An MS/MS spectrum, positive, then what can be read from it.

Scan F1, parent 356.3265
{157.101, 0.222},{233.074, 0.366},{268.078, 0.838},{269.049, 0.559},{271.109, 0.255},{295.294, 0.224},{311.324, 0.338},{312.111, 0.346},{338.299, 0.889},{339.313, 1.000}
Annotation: Formula: undetermined. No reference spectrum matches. It comes off at 11.8 min.

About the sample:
Organism or sample type: Homo sapiens
Instrument: LTQ Orbitrap Velos
Preparation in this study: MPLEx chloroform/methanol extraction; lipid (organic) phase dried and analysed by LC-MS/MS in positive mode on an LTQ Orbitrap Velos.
Method: lipidomics, positive mode
Treatment: MERS-CoV delta35 mutant infection
Material: Calu-3 2B4 cells
Time: 3 hours
Title: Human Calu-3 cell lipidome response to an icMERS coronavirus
